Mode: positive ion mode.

dict(id="F1", prec_mz=523.3237, charge="1+", peakList=[(109.1008,90,"C8H13+"),(127.0746,81,"C7H11O2+"),(149.0955,98,"C10H13O+"),(155.0696,131,"C8H11O3+"),(245.1532,96,"C16H21O2+"),(299.1996,234,"C20H27O2+"),(317.1745,80,"C19H25O4+"),(327.1933,147),(345.2051,76,"C21H29O4+ loss of C8H18O4"),(351.1943,71),(365.2099,147),(371.2192,118),(383.2197,174),(395.2552,89),(401.2304,106),(405.2407,90,"C27H33O3+ loss of C2H14O5"),(419.2580,117,"C28H35O3+ loss of CH12O5"),(423.2527,108,"C27H35O4+ loss of C2H12O4"),(427.2824,214,"C27H39O4+ loss of C2H8O4"),(437.2666,496,"C28H37O4+ loss of CH10O4"),(455.2774,999,"C28H39O5+ loss of CH8O3"),(473.2885,181,"C28H41O6+ loss of CH6O2")])
Annotation: Ion C29H47O8+, likely [M+H]+ of C29H46O8; structure open. RT 20.4 min.

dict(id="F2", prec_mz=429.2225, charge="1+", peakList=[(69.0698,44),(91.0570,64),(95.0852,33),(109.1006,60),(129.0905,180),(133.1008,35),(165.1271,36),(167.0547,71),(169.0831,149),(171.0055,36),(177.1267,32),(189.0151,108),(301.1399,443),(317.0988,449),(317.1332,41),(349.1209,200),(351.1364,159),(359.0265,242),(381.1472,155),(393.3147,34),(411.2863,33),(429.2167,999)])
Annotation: Likely metal adduct ion. RT 20.4 min.

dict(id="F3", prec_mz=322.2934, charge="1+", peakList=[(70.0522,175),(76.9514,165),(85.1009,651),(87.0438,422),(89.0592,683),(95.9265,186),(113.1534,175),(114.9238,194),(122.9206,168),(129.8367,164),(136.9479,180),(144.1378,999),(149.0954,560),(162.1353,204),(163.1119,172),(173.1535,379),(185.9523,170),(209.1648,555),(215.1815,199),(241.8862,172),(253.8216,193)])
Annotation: By mass alone: 89.0592 C4H9O2+, 87.0438 C4H7O2+, 85.1009 C6H13+. Often a marker: 89.0592 (polyethylene glycol unit); isomers are possible. RT 20.4 min.

dict(id="F4", prec_mz=282.2774, charge="1+", peakList=[(69.0696,79,"C5H9+"),(81.0695,82,"C6H9+"),(83.0852,172,"C6H11+ loss of C12H25NO"),(95.0851,120,"C7H11+ loss of C11H25NO"),(97.1008,220,"C7H13+ loss of C11H23NO"),(100.0753,98,"C5H10NO+ loss of C13H26"),(109.1008,95,"C8H13+ loss of C10H23NO"),(111.0801,77,"C7H11O+ loss of C11H25N"),(111.1164,160,"C8H15+ loss of C10H21NO"),(114.0910,141,"C6H12NO+ loss of C12H24"),(121.1008,107,"C9H13+ loss of C9H23NO"),(123.1165,63,"C9H15+ loss of C9H21NO"),(125.0958,72,"C8H13O+ loss of C10H23N"),(128.1067,121,"C7H14NO+ loss of C11H22"),(135.1165,165,"C10H15+ loss of C8H21NO"),(142.1224,71,"C8H16NO+ loss of C10H20"),(149.1322,155,"C11H17+ loss of C7H19NO"),(163.1478,99),(177.1634,62),(247.2415,458,"C18H31+ loss of H2O + NH3"),(265.2520,387,"C18H33O+ loss of NH3"),(282.2785,999,"C18H36NO+ (precursor)")])
Annotation: A weak lead: FA 18:1 amide, C18H35NO, [M+H]+. RT 20.3 min.

dict(id="F5", prec_mz=530.3655, charge="1+", peakList=[(59.0487,37),(71.0851,83,"C5H11+"),(85.1007,70,"C6H13+"),(87.0435,31),(89.0594,23),(117.0541,999,"C5H9O3+"),(121.0642,71,"C8H9O+"),(131.0696,33),(133.0853,29),(147.0797,36),(161.0802,111,"C7H13O4+"),(165.0904,126,"C10H13O2+"),(209.1164,45,"C12H17O3+"),(241.1427,27),(247.2048,195,"C17H27O+"),(291.2309,258,"C19H31O2+")])
Annotation: Tentatively CCCCCCCCCc1ccc(OCCOCCOCCOCCOCCOCC(=O)OC)cc1 or a related isomer (C28H48O8, [M+NH4]+). RT 20.0 min.
Structure candidates for C28H48O8 [M+NH4]+, most likely first: 0.27 CCCCCCCCCc1ccc(OCCOCCOCCOCCOCCOCC(=O)OC)cc1; 0.09 CCCCCCC(C)(C)c1ccc(OCCOCCOCCOCCOCCOCC(=O)OC)cc1 (in silico); 0.64 none of these

dict(id="F6", prec_mz=456.3292, charge="1+", peakList=[(59.0488,40),(71.0851,79,"C5H11+"),(85.1007,92,"C6H13+"),(87.0436,61,"C4H7O2+"),(98.0960,21),(117.0542,999,"C5H9O3+"),(117.0905,23),(121.0642,89,"C8H9O+"),(131.0699,31),(133.0643,20),(153.0906,39),(156.1379,128,"C9H18NO+"),(161.0812,36),(165.0905,159,"C10H13O2+"),(221.1165,61,"C13H17O3+"),(229.1786,54,"C13H25O3+"),(261.2210,83,"C18H29O+ loss of C7H17NO5"),(299.1479,75,"C15H23O6+ loss of C10H23N"),(305.2464,123,"C20H33O2+ loss of C5H13NO4")])
Annotation: Ion C25H46NO6+, likely [M+NH4]+ of C25H42O6; structure open. RT 20.4 min.

dict(id="F7", prec_mz=730.5632, charge="1+", peakList=[(57.0698,105,"C4H9+"),(59.0488,999,"C3H7O+"),(104.9920,103),(115.0750,46,"C6H11O2+"),(115.1114,460,"C7H15O+"),(117.0906,358,"C6H13O2+"),(165.0899,61,"C10H13O2+"),(173.1532,607,"C10H21O2+"),(184.0726,46),(208.0216,42),(233.1749,82,"C12H25O4+"),(289.1701,42),(327.2269,513),(328.2303,370),(342.2534,56),(376.7755,44),(387.2459,477),(388.2507,419),(413.2938,46),(434.4702,42),(564.7202,60),(714.2197,44)])
Annotation: Ion C37H80NO12+, likely [M+NH4]+ of C37H76O12; structure open. RT 20.3 min.
Structure candidates for C37H76O12 [M+NH4]+, most likely first: 0.18 CCCCOCC(C)OCC(C)OCC(C)OCC(C)OCC(C)OCC(C)OCC(C)OCC(C)OCC(C)OCC(C)OCC(C)O; 0.07 CCCCOC(C)COC(C)COC(C)COC(C)COC(C)COC(C)COC(C)COC(C)COC(C)COC(C)COC(C)CO; 0.75 none of these

dict(id="F8", prec_mz=366.3194, charge="1+", peakList=[(57.0696,206,"C4H9+"),(59.0489,600,"C3H7O+"),(73.0644,435,"C4H9O+"),(85.1002,116,"C6H13+"),(87.0432,381,"C4H7O2+"),(100.0752,999,"C5H10NO+"),(103.0747,182,"C5H11O2+"),(111.0490,109),(112.9457,119),(115.1110,224,"C7H15O+"),(131.0694,201,"C6H11O3+"),(131.1061,120,"C7H15O2+"),(143.0849,115),(144.1376,158,"C8H18NO+"),(156.1375,178,"C9H18NO+"),(173.1523,160,"C10H21O2+ loss of C9H23NO3"),(221.7825,108),(310.1496,124),(334.2166,119),(336.3306,121),(359.9994,228),(363.7195,119)])
Annotation: Tentative composition C19H44NO5+. RT 20.3 min.

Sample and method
Source given for the study: environmental samples
MS platform: LTQ Orbitrap Elite
Extract: solid phase extraction, PPL 200 mg
Material: bulk seawater dissolved organic matter
Study: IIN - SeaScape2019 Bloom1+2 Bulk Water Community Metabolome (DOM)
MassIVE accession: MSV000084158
